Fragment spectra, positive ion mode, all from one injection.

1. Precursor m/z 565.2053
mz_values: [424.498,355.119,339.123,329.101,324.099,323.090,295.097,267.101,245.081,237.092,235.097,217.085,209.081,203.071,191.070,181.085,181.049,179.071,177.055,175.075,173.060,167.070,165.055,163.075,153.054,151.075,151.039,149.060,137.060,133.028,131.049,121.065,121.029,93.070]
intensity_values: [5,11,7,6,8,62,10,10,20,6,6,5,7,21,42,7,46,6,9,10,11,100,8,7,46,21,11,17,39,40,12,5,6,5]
assignment: [null,"C20H19O6+","C20H19O5+","C18H17O6+",null,"C19H15O5+","C18H15O4+","C17H15O3+","C14H13O4+","C16H13O2+","C13H15O4+","C13H13O3+","C11H13O4+","C12H11O3+","C11H11O3+","C10H13O3+","C9H9O4+","C10H11O3+","C10H9O3+","C11H11O2+","C11H9O2+","C9H11O3+","C9H9O3+","C10H11O2+","C8H9O3+","C9H11O2+","C8H7O3+","C9H9O2+","C8H9O2+","C8H5O2+","C9H7O+","C8H9O+","C7H5O2+","C7H9+"]
Call: Ion formula probably C31H33O10+. Confidence 0.77. Eluted at 590 s.

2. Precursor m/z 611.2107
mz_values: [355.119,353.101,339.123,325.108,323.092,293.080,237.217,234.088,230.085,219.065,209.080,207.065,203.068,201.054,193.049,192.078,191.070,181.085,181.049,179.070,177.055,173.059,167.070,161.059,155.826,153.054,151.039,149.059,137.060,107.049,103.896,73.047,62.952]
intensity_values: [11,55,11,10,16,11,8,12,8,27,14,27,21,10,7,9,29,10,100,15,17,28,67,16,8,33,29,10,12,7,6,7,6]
assignment: ["C20H19O6+","C20H17O6+","C20H19O5+","C19H17O5+","C19H15O5+","C18H13O4+",null,null,null,"C12H11O4+","C11H13O4+","C11H11O4+",null,"C12H9O3+","C10H9O4+",null,"C11H11O3+","C10H13O3+","C9H9O4+","C10H11O3+","C10H9O3+","C11H9O2+","C9H11O3+","C10H9O2+",null,"C8H9O3+","C8H7O3+","C9H9O2+","C8H9O2+","C7H7O+",null,null,null]
Call: Ion formula probably C32H35O12+. Confidence 0.58. Eluted at 591 s.

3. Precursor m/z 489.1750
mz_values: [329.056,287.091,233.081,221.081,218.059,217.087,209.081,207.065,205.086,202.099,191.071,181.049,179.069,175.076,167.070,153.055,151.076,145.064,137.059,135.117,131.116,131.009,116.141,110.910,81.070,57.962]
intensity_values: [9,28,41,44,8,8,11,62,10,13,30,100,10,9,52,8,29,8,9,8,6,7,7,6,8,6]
assignment: [null,"C16H15O5+","C13H13O4+","C12H13O4+",null,"C13H13O3+","C11H13O4+","C11H11O4+","C12H13O3+",null,"C11H11O3+","C9H9O4+","C10H11O3+","C11H11O2+","C9H11O3+","C8H9O3+","C9H11O2+","C10H9O+","C8H9O2+","C10H15+",null,null,null,null,"C6H9+",null]
Call: Ion formula probably C25H29O10+. Confidence 0.84. Eluted at 596 s.

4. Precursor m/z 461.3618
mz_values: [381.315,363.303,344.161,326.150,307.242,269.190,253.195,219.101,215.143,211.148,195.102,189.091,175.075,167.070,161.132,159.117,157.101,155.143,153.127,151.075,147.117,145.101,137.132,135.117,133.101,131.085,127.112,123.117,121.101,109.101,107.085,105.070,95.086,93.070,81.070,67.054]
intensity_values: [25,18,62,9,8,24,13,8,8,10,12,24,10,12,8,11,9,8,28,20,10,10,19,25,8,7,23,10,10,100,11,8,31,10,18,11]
assignment: ["C27H41O+ (loss of C2H8O3)","C27H39+ (loss of C2H10O4)",null,null,null,null,"C19H25+","C13H15O3+","C15H19O+","C16H19+","C11H15O3+","C12H13O2+","C11H11O2+","C9H11O3+","C12H17+","C12H15+","C12H13+","C10H19O+","C10H17O+","C9H11O2+","C11H15+","C11H13+","C10H17+","C10H15+","C10H13+","C10H11+","C8H15O+","C9H15+","C9H13+","C8H13+","C8H11+","C8H9+","C7H11+","C7H9+","C6H9+","C5H7+"]
Call: Ion formula probably C29H49O4+. Confidence 0.73. Eluted at 600 s.
Chance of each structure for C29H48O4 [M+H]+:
  Lexacalcitol, C=C1C(=CC=C2CCCC3(C)C2CCC3C(C)OCCCC(O)(CC)CC)CC(O)CC1O, p=0.32
  not listed, p=0.68

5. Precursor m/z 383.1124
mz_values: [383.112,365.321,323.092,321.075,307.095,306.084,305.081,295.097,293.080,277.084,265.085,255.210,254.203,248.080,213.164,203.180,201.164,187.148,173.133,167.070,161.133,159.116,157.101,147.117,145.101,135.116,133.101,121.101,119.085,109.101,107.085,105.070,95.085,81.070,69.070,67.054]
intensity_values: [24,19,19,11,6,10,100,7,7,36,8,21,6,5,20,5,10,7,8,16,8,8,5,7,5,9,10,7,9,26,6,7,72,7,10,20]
assignment: ["precursor",null,"C19H15O5+ (loss of C2H4O2)","C19H13O5+ (loss of C2H6O2)","C19H15O4+ (loss of C2H4O3)",null,"C19H13O4+ (loss of C2H6O3)","C18H15O4+ (loss of C3H4O3)","C18H13O4+ (loss of C3H6O3)","C18H13O3+","C17H13O3+",null,null,null,null,null,null,null,null,"C9H11O3+",null,null,"C12H13+",null,"C11H13+",null,"C10H13+","C9H13+","C9H11+",null,"C8H11+","C8H9+","C7H11+","C6H9+","C5H9+","C5H7+"]
Call: Ion formula probably C21H19O7+. Confidence 0.63. Eluted at 602 s.

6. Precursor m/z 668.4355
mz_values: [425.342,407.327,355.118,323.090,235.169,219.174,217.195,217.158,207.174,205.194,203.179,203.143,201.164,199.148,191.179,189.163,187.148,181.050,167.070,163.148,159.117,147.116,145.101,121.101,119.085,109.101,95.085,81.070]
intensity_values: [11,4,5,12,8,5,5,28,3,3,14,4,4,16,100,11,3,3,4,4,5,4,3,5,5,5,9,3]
assignment: ["C29H45O2+",null,"C20H19O6+","C19H15O5+","C15H23O2+","C15H23O+","C16H25+","C15H21O+",null,null,"C15H23+","C14H19O+","C15H21+","C15H19+","C14H23+","C14H21+",null,null,null,"C12H19+","C12H15+",null,null,"C9H13+","C9H11+","C8H13+","C7H11+",null]
Call: Ion formula probably C36H62NO10+. Confidence 0.63. Eluted at 603 s.
Chance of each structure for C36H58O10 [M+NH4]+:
  CC1(C)CCC2(C(=O)OOC3OC(CO)C(O)C(O)C3O)C(O)CC3(C)C(=CCC4C5(C)CCC(O)C(C)(C)C5CCC43C)C2C1, p=0.10
  CC1(C)CC(O)C2(C(=O)O)CCC3(C)C(=CCC4C5(C)C(OC6OC(CO)C(O)C(O)C6O)CC(O)C(C)(C)C5CCC43C)C2C1, p=0.08
  CC1(C)CCC2(C(=O)O)CCC3(C)C(=CCC4C5(C)CC(OC6OC(CO)C(O)C(O)C6O)C(O)C(C)(C)C5CCC43C)C2C1O, p=0.05
  CC(C)C1CC(O)C2(C(=O)OC3OC(CO)C(O)C(O)C3O)CCC3(C)C(=CCC4C5(C)CCC(O)C(C)(CO)C5CCC43C)C12, p=0.05
  CC1(C)CC2C3=CCC4C5(C)CC(O)C(O)C(C)(C)C5CCC4(C)C3(C)CCC2(C(=O)O)CC1OC1OC(CO)C(O)C(O)C1O, p=0.03
  not listed, p=0.69

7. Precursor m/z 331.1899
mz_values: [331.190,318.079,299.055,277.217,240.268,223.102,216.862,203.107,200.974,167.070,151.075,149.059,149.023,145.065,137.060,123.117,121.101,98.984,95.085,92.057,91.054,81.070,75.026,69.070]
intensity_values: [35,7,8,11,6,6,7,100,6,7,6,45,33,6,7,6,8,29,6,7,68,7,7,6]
assignment: ["precursor",null,null,null,null,null,null,"C13H15O2+",null,"C9H11O3+","C9H11O2+","C9H9O2+","C8H5O3+","C10H9O+","C8H9O2+","C9H15+","C9H13+",null,"C7H11+",null,"C7H7+","C6H9+",null,"C5H9+"]
Call: [M+H]+ of C20H26O4; best candidate, uncertain: 15-Hydroxy-7-oxodehydroabietic acid, CC(C)(O)c1ccc2c(c1)C(=O)CC1C(C)(C(=O)O)CCCC21C. Class: Prenol lipids. Confidence 0.67. Eluted at 608 s.
Chance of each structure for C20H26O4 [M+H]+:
  15-Hydroxy-7-oxodehydroabietic acid, CC(C)(O)c1ccc2c(c1)C(=O)CC1C(C)(C(=O)O)CCCC21C, p=0.67
  not listed, p=0.33

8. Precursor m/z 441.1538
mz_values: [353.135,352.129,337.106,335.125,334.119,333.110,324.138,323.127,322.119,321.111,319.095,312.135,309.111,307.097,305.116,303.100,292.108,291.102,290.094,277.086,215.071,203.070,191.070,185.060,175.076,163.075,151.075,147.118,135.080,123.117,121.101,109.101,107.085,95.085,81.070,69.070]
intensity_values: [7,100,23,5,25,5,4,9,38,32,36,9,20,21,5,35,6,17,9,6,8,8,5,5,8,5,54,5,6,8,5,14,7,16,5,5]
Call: Neutral losses: C5H8O4 to 309.111. Formula candidates: C24H25O8+ (100% of fragment height). The first would be C24H24O8 as [M+H]+. Assuming C24H25O8+: fragment formulas: 337.106 C20H17O5+, 333.110 C21H17O4+, 323.127 C20H19O4+, 321.111 C20H17O4+, 319.095 C20H15O4+, 309.111 C19H17O4+, 307.097 C19H15O4+, 305.116 C20H17O3+, 303.100 C20H15O3+, 291.102 C19H15O3+, 277.086 C18H13O3+, 215.071 C13H11O3+, 203.070 C12H11O3+, 191.070 C11H11O3+, 185.060 C12H9O2+, 175.076 C11H11O2+, 163.075 C10H11O2+, 151.075 C9H11O2+, 147.118 C11H15+, 135.080 C9H11O+, 123.117 C9H15+, 121.101 C9H13+, 109.101 C8H13+, 107.085 C8H11+, 95.085 C7H11+, 81.070 C6H9+, 69.070 C5H9+. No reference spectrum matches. Eluted at 608 s.

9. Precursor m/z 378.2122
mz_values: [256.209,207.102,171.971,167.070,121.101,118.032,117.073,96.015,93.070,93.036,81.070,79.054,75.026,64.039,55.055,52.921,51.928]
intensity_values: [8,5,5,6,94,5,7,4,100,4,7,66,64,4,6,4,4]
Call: Low-mass fragments fit 121.101 C9H13+, 93.070 C7H9+, 81.070 C6H9+, 79.054 C6H7+, 55.055 C4H7+. Formula candidates: C21H32NO3S+ (87% of fragment height). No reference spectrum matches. Eluted at 614 s.

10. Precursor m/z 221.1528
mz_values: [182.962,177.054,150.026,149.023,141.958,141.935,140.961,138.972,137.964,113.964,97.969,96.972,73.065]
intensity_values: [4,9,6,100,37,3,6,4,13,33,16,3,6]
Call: Composition C12H22NaO2+; not identified further. Another ion of the same compound would help confirm this. Much of the strong signal is not assigned to this ion. Eluted at 616 s.

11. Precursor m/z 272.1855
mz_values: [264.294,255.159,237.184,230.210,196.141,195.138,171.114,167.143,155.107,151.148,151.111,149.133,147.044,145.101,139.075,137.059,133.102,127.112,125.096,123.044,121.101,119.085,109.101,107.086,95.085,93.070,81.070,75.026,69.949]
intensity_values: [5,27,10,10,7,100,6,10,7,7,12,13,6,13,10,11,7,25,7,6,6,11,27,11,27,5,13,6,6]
assignment: [null,"C14H23O4+ (loss of NH3)",null,null,null,"C12H19O2+ (loss of C2H7NO2)",null,"C11H19O+","C9H15O2+","C11H19+","C10H15O+","C11H17+","C9H7O2+","C11H13+","C8H11O2+","C8H9O2+","C10H13+","C8H15O+","C8H13O+","C7H7O2+","C9H13+","C9H11+","C8H13+","C8H11+","C7H11+","C7H9+","C6H9+",null,null]
Call: Ion C14H26NO4+, likely [M+NH4]+ of C14H22O4; structure open. Confidence 0.72. Eluted at 616 s.

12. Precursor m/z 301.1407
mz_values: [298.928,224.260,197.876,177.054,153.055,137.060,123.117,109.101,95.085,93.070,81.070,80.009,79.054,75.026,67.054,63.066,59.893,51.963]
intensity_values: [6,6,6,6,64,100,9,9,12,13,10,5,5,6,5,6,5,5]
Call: Low-mass fragments fit 123.117 C9H15+, 109.101 C8H13+, 95.085 C7H11+, 93.070 C7H9+, 81.070 C6H9+, 79.054 C6H7+. Formula candidates: C18H21O4+ (73% of fragment height); C13H21N2O6+ (73% of fragment height). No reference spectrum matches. Eluted at 620 s.

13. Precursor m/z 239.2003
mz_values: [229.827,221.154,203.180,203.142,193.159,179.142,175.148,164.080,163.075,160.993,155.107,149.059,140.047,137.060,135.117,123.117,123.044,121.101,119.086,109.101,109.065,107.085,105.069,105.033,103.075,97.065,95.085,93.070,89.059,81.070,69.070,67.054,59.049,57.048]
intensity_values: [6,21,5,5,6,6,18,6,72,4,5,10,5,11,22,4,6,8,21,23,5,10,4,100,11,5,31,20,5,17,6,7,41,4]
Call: Ion C15H27O2+, likely [M+H]+ of C15H26O2; structure open. Eluted at 621 s.

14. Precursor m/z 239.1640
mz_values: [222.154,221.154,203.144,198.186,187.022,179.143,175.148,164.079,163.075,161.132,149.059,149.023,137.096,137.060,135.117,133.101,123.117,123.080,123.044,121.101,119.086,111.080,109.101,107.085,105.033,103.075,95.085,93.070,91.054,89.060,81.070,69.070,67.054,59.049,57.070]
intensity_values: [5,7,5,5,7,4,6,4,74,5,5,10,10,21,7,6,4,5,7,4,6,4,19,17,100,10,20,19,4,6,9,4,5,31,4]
assignment: [null,"C14H21O2+ (loss of H2O)","C14H19O+ (loss of 2 H2O)",null,null,"C12H19O+ (loss of C2H4O2)","C13H19+ (loss of CH2O2 + H2O)",null,null,"C12H17+ (loss of C2H6O3)",null,null,"C9H13O+","C8H9O2+","C10H15+","C10H13+",null,"C8H11O+","C7H7O2+","C9H13+","C9H11+",null,"C8H13+","C8H11+","C7H5O+","C5H11O2+","C7H11+","C7H9+","C7H7+",null,"C6H9+","C5H9+","C5H7+","C3H7O+","C4H9+"]
Call: Ion C14H23O3+, likely [M+H]+ of C14H22O3; structure open. Confidence 0.90. Eluted at 623 s.

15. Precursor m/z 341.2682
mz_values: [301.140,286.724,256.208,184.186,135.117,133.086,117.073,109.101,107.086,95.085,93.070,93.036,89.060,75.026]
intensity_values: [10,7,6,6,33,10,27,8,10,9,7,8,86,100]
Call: Ion C20H37O4+, likely [M+H]+ of C20H36O4; structure open. Much of the strong signal is not assigned to this ion. Eluted at 627 s.

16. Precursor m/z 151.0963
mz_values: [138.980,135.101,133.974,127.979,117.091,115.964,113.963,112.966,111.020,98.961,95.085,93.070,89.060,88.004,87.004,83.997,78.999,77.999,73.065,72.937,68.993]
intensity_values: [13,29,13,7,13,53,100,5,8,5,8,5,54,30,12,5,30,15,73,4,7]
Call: Ion C6H15O4+, likely [M+H]+ of C6H14O4; structure open. Much of the strong signal is not assigned to this ion. Eluted at 627 s.

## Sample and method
Organisms in the study include: Bacteria, Fungi
Instrument: Q Exactive Plus
Sample metadata: material: wood shavings extract; method: reverse phase LC-MS/MS, Q Exactive Plus; extract: 50% methanol soak
Dataset: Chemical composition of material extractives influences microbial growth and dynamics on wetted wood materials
